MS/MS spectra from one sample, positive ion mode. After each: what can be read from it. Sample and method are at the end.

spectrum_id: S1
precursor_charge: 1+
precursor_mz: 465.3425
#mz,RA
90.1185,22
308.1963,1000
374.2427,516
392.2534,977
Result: Tentative formulas, best first: C25H45N4O4+ 0.19. Eluted at 9.9 min.

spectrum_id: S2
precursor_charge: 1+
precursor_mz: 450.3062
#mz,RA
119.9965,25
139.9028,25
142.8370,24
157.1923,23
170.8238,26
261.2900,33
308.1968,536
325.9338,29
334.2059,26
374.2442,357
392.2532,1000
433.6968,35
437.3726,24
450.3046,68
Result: Unknown. Eluted at 10.7 min.

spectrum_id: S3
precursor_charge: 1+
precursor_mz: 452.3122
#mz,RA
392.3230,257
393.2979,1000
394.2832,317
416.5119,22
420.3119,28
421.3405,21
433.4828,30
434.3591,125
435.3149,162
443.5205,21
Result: Tentative formulas, best first: C22H47NO6P+ 0.21. Eluted at 10.7 min.

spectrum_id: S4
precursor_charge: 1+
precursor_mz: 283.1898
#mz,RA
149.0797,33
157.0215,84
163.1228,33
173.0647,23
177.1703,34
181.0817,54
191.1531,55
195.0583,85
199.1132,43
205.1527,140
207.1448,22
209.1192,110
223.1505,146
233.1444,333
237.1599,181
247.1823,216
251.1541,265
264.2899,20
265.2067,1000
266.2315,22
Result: Ion formula probably C16H27O4+. A better scan would help confirm this. Much of the strong signal is not assigned to this ion. Eluted at 10.3 min.

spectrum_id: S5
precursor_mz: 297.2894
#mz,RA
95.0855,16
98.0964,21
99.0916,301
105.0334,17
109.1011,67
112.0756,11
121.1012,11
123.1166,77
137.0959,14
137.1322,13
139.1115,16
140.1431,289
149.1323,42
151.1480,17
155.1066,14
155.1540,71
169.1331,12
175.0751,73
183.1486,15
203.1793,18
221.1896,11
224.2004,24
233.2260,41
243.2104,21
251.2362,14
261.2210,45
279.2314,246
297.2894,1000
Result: C18H37N2O+; most likely C18H36N2O as [M+H]+. No structure assigned. (p = 0.83). Eluted at 10.2 min.
Candidates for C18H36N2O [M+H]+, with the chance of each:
- 0.16 N-(2,2,6,6-tetramethylpiperidin-4-yl)nonanamide, CCCCCCCCC(=O)NC1CC(C)(C)NC(C)(C)C1
- 0.14 CC1(C)CC(OC2CC(C)(C)NC(C)(C)C2)CC(C)(C)N1
- 0.10 CC1(C)CCCC(C)(C)N1N1C(C)(C)CC(O)CC1(C)C
- 0.60 other
Peak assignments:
- 297.2894 = C18H37N2O+ (precursor)
- 251.2362 = C17H31O+
- 233.2260 = C17H29+
- 224.2004 = C14H26NO+
- 183.1486 = C10H19N2O+
- 155.1540 = C9H19N2+
- 151.1480 = C11H19+
- 149.1323 = C11H17+
- 140.1431 = C9H18N+
- 139.1115 = C9H15O+
- 137.1322 = C10H17+
- 137.0959 = C9H13O+
- 123.1166 = C9H15+
- 109.1011 = C8H13+
- 99.0916 = C5H11N2+
- 98.0964 = C6H12N+
- 95.0855 = C7H11+

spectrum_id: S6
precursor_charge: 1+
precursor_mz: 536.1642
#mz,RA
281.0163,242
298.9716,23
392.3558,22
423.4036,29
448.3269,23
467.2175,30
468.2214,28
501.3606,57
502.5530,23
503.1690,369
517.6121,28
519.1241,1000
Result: Reads as siloxane background ion. A better scan would help confirm this. (p = 0.93). Eluted at 10.8 min.

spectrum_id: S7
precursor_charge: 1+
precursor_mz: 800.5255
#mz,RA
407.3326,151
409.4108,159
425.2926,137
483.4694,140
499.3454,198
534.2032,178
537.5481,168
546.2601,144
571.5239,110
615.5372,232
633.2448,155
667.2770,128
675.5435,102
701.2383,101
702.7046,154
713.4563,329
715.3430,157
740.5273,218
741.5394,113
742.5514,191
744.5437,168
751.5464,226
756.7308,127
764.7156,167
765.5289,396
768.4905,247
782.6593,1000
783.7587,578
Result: The ion is C42H70N7O8+. Another ion of the same compound would help confirm this. Much of the strong signal is not assigned to this ion. Eluted at 9.9 min.

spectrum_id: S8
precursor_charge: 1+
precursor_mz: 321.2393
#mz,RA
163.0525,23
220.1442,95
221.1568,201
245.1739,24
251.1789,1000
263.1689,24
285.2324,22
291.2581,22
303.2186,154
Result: Tentative formulas, best first: C20H33O3+ 0.12. Eluted at 10.1 min.

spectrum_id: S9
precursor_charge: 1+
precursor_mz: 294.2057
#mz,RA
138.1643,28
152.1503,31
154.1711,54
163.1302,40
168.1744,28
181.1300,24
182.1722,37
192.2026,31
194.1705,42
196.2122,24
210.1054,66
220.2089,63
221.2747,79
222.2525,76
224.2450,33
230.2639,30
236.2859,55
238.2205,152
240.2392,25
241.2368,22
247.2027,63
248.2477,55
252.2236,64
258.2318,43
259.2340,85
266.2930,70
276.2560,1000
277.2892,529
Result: Ion formula probably C17H28NO3+. Much of the strong signal is not assigned to this ion. Eluted at 10.1 min.

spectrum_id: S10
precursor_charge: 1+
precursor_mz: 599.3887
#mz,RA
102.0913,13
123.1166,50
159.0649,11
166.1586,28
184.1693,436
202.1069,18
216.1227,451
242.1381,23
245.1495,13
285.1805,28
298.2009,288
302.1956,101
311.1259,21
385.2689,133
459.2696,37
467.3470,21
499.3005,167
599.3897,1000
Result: By mass alone: 166.1586 C11H20N+, 123.1166 C9H15+. Tentative formulas, best first: C31H55N2O9+ 0.09. Eluted at 9.9 min.

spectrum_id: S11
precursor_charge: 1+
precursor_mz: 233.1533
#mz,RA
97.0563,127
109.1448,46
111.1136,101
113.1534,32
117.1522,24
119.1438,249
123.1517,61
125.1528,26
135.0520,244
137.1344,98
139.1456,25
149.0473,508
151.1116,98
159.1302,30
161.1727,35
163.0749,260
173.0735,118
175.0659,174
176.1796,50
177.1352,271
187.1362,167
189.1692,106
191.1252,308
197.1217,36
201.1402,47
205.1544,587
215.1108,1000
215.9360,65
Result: The ion is C15H21O2+. A better scan would help confirm this. Much of the strong signal is not assigned to this ion. Eluted at 11.0 min.

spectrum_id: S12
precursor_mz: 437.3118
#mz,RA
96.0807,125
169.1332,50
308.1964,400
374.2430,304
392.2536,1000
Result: Ion formula probably C23H41N4O4+. (p = 0.54). Eluted at 10.8 min.
Peak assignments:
- 392.2536 = C21H34N3O4+
- 374.2430 = C21H32N3O3+
- 308.1964 = C16H26N3O3+
- 169.1332 = C9H17N2O+
- 96.0807 = C6H10N+

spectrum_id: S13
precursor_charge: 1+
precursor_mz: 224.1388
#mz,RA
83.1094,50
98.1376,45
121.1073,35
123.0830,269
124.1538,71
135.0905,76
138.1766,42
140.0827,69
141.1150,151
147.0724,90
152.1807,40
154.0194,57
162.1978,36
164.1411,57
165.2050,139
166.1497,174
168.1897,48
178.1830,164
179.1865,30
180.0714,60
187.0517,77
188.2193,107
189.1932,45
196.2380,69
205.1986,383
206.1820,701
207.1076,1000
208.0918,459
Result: The ion is C11H18N3O2+. A better scan would help confirm this. Much of the strong signal is not assigned to this ion. Eluted at 10.5 min.

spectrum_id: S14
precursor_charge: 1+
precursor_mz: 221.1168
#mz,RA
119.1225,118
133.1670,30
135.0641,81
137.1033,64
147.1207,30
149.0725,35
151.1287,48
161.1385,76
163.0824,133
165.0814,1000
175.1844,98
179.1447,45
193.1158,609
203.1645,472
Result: The ion is C13H17O3+. A better scan would help confirm this. Much of the strong signal is not assigned to this ion. Eluted at 10.0 min.

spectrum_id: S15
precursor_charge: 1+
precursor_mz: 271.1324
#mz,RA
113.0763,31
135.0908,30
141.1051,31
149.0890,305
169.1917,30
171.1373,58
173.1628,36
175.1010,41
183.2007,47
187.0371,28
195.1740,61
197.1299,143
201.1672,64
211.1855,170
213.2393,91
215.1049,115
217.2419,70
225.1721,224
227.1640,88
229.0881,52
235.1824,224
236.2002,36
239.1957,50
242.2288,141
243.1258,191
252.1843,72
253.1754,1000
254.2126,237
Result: Ion formula probably C17H19O3+. A better scan would help confirm this. Much of the strong signal is not assigned to this ion. Eluted at 10.9 min.

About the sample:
Organism or sample type: Homo sapiens
Acquired on: LTQ Orbitrap Velos
Time: 48 h
Method: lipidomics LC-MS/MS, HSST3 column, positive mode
Material: primary lung fibroblasts
Treatment: mock infection (control)
Title: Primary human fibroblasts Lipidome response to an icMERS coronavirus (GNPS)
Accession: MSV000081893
